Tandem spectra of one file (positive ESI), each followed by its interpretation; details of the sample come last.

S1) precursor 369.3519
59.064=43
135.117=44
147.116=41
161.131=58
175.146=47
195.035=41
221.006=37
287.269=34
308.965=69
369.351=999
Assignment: Ion formula probably C27H45+. This spectrum alone may not be enough to confirm it. RT 13.3 min.

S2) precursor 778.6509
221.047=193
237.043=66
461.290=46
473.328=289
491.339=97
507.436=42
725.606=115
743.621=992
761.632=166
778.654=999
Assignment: Neutral losses: NH3 to 761.632, H2O + NH3 to 743.621. RT 14.6 min.

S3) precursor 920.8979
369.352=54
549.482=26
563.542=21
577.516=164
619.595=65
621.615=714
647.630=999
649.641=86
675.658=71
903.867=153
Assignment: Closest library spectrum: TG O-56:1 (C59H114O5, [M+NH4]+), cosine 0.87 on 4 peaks; too weak to name it. RT 11.9 min.

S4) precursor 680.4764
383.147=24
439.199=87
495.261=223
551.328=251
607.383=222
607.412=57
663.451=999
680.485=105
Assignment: Likely Tris(2,4-di-tert-butylphenyl)phosphate, CC(C)(C)c1ccc(OP(=O)(Oc2ccc(C(C)(C)C)cc2C(C)(C)C)Oc2ccc(C(C)(C)C)cc2C(C)(C)C)c(C(C)(C)C)c1 or a close isomer (C42H63O4P, [M+NH4]+). Likely class: Organic phosphoric acids and derivatives. Estimated probability 0.78. RT 18.1 min.
Annotated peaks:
- 680.485 = precursor
- 663.451 = C42H64O4P+ (NH3 lost)
- 551.328 = C34H48O4P+
Structure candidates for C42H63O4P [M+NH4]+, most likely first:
- Tris(2,4-di-tert-butylphenyl)phosphate, CC(C)(C)c1ccc(OP(=O)(Oc2ccc(C(C)(C)C)cc2C(C)(C)C)Oc2ccc(C(C)(C)C)cc2C(C)(C)C)c(C(C)(C)C)c1, p=36%
- tris(3,5-ditert-butylphenyl) phosphate, CC(C)(C)c1cc(OP(=O)(Oc2cc(C(C)(C)C)cc(C(C)(C)C)c2)Oc2cc(C(C)(C)C)cc(C(C)(C)C)c2)cc(C(C)(C)C)c1, p=4%
- none of these, p=60%

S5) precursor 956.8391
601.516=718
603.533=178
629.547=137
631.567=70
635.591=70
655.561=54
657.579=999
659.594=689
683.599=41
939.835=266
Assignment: Ion formula probably C61H112NO6+. The selected precursor is its M+2 isotope peak. Estimated probability 0.53. RT 10.9 min.

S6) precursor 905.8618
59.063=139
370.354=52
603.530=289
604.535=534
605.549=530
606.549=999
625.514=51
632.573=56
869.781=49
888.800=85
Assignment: Ion formula probably C57H113N2O5+. Another ion of the same compound would help confirm this. Estimated probability 0.80. RT 11.3 min.
Annotated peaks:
- 606.549 = C38H72NO4+
- 605.549 = C39H73O4+

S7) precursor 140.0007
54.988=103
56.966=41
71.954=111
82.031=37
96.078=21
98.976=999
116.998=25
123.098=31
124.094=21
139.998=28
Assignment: Reads as inorganic or metal-containing ion. Estimated probability 0.80. RT 14.1 min.

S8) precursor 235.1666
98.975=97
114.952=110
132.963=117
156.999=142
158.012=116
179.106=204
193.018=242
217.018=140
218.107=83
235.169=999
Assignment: C15H23O2+; most likely C15H22O2 as [M+H]+. No structure assigned. RT 16.4 min.

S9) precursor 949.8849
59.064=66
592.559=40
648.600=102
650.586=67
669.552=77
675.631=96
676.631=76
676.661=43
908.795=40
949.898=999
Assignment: The ion is C59H117N2O6+. Another ion of the same compound would help confirm this. RT 11.4 min.

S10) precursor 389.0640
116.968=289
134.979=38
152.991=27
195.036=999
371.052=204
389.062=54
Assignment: Possibly a dimer of the ion at 195.036. RT 19.0 min.

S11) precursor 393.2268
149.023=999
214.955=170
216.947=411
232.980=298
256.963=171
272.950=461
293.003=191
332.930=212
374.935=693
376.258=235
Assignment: Ion formula probably C22H33O6+. RT 18.7 min.

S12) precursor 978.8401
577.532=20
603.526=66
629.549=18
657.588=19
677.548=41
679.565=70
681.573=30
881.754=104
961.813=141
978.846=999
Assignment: Ion formula probably C63H112NO6+. Likely class: Glycerolipids. Estimated probability 0.76. RT 10.7 min.
Annotated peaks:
- 978.846 = precursor
- 681.573 = C44H75NO4+•
- 679.565 = C45H75O4+
- 677.548 = C45H73O4+
- 629.549 = C41H73O4+
- 603.526 = C38H69NO4+•
- 577.532 = C41H69O+

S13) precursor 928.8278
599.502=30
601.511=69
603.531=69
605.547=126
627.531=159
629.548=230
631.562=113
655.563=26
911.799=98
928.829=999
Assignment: The ion is C59H110NO6+. RT 10.8 min.

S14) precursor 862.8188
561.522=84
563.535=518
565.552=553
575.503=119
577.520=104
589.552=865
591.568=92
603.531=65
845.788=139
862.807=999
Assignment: Ion formula probably C55H108NO5+. Another ion of the same compound would help confirm this. RT 11.1 min.

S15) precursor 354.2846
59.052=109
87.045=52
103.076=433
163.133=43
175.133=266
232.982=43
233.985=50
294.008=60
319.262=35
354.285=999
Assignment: C17H40NO6+; most likely C17H36O6 as [M+NH4]+. No structure assigned. Likely class: Organooxygen compounds. Estimated probability 0.83. RT 12.9 min.
Annotated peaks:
- 354.285 = precursor
- 175.133 = C9H19O3+
- 163.133 = C8H19O3+
- 103.076 = C5H11O2+
- 87.045 = C4H7O2+
Structure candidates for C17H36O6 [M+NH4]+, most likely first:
- CCCCOCCOCCOCOCCOCCOCCCC, p=36%
- none of these, p=64%

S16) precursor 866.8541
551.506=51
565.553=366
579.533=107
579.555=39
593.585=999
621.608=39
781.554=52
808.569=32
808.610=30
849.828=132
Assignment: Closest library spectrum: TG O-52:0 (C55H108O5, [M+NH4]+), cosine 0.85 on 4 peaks; too weak to name it. RT 11.5 min.

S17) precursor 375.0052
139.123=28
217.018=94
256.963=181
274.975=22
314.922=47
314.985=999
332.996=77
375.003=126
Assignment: Reads as inorganic or metal-containing ion. Estimated probability 0.80. RT 16.2 min.

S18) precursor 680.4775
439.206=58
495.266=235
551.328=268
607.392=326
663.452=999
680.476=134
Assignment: Likely Tris(2,4-di-tert-butylphenyl)phosphate, CC(C)(C)c1ccc(OP(=O)(Oc2ccc(C(C)(C)C)cc2C(C)(C)C)Oc2ccc(C(C)(C)C)cc2C(C)(C)C)c(C(C)(C)C)c1 or a close isomer (C42H63O4P, [M+NH4]+). Likely class: Organic phosphoric acids and derivatives. Estimated probability 0.78. RT 19.4 min.
Annotated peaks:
- 680.476 = precursor
- 663.452 = C42H64O4P+ (NH3 lost)
- 607.392 = C38H56O4P+ (C4H11N lost)
- 551.328 = C34H48O4P+
- 495.266 = C30H40O4P+
- 439.206 = C26H32O4P+
Structure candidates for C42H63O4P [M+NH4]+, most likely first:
- Tris(2,4-di-tert-butylphenyl)phosphate, CC(C)(C)c1ccc(OP(=O)(Oc2ccc(C(C)(C)C)cc2C(C)(C)C)Oc2ccc(C(C)(C)C)cc2C(C)(C)C)c(C(C)(C)C)c1, p=36%
- tris(3,5-ditert-butylphenyl) phosphate, CC(C)(C)c1cc(OP(=O)(Oc2cc(C(C)(C)C)cc(C(C)(C)C)c2)Oc2cc(C(C)(C)C)cc(C(C)(C)C)c2)cc(C(C)(C)C)c1, p=4%
- none of these, p=60%

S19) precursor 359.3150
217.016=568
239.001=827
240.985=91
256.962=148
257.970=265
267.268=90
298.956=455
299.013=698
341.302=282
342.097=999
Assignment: The ion is C21H43O4+. RT 16.3 min.

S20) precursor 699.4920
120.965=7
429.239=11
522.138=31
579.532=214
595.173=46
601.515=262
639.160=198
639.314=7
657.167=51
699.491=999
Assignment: C37H73NaO8P+; most likely C37H73O8P as [M+Na]+. No structure assigned. Likely class: Glycerophospholipids. Estimated probability 0.81. RT 12.8 min.
Annotated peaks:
- 699.491 = precursor
- 601.515 = C37H70NaO4+ (H3PO4 lost)
- 579.532 = C35H72NaO4+
- 429.239 = C20H39NaO6P+

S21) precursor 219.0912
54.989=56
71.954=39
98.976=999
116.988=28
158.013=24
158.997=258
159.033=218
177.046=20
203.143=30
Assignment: Reads as metal adduct ion. Estimated probability 0.71. RT 13.3 min.

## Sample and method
Organism or sample type: Homo sapiens
Material: blood plasma
Method: QTOF positive mode
Time: baseline before first ECT
Clinical group: treatment-resistant depression
Treatment: electroconvulsive therapy
Project: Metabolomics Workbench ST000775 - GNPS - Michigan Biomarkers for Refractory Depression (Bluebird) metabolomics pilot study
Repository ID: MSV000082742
